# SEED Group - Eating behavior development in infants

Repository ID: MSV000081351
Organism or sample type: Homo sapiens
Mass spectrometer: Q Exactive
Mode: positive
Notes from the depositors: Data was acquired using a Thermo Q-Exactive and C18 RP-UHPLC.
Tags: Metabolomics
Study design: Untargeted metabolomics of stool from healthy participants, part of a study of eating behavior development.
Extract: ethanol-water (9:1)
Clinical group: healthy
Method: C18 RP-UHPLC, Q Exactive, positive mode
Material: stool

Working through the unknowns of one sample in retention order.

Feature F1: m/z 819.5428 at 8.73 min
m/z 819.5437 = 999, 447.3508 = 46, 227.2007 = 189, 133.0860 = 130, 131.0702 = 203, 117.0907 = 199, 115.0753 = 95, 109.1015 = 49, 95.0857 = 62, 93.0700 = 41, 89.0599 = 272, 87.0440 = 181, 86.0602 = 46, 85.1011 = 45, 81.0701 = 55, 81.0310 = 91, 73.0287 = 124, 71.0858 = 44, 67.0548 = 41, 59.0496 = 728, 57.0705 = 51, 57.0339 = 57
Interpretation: By mass alone: 131.0702 C6H11O3+, 117.0907 C6H13O2+, 115.0753 C6H11O2+, 109.1015 C8H13+, 95.0857 C7H11+, 93.0700 C7H9+, 89.0599 C4H9O2+, 87.0440 C4H7O2+, 86.0602 C4H8NO+, 85.1011 C6H13+, 81.0701 C6H9+, 73.0287 C3H5O2+, 71.0858 C5H11+, 67.0548 C5H7+, 59.0496 C3H7O+, 57.0705 C4H9+, 57.0339 C3H5O+. No formula scored well. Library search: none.

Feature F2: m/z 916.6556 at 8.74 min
m/z 312.2968 = 100, 311.2935 = 987 C20H39O2+, 228.2039 = 187, 227.2004 = 364 C14H27O2+, 200.1722 = 168, 199.1689 = 384 C12H23O2+, 133.0862 = 64, 131.0700 = 37, 121.1010 = 32, 117.0908 = 35, 109.1013 = 33, 95.0854 = 60 C7H11+, 93.0698 = 38, 89.0597 = 133 C4H9O2+, 87.0441 = 999 C4H7O2+, 85.1011 = 41 C6H13+, 83.0859 = 27, 81.0699 = 64 C6H9+, 71.0857 = 44 C5H11+, 67.0544 = 32, 59.0495 = 57 C3H7O+, 57.0704 = 44 C4H9+
Interpretation: C46H94NO16+; most likely C46H90O16 as [M+NH4]+. No structure assigned.
Candidates for C46H90O16 [M+NH4]+, with the chance of each: CCCCCCCCCCCCCCCCCC(=O)OCCOCCOCCOCCOCCOCCOCCOCCOCCOCCOCCOCCOCCOC(C)=O (in silico), p=14%; CCCCCCCCCCCCCCCCCC(=O)OCCOCCOCCOCCOCCOCCOCCOCCOCCOCCOCCOCCOCCC(=O)OC, p=7%; none of these, p=79%

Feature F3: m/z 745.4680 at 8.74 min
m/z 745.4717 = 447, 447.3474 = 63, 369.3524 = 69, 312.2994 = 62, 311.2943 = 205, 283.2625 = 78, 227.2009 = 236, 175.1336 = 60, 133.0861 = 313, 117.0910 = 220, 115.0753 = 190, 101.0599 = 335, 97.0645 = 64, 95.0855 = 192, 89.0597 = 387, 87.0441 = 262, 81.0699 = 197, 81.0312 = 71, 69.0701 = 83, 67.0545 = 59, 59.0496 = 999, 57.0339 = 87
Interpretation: By mass alone: 117.0910 C6H13O2+, 115.0753 C6H11O2+, 101.0599 C5H9O2+, 97.0645 C6H9O+, 95.0855 C7H11+, 89.0597 C4H9O2+, 87.0441 C4H7O2+, 81.0699 C6H9+, 69.0701 C5H9+, 67.0545 C5H7+, 59.0496 C3H7O+, 57.0339 C3H5O+. No formula scored well. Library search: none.
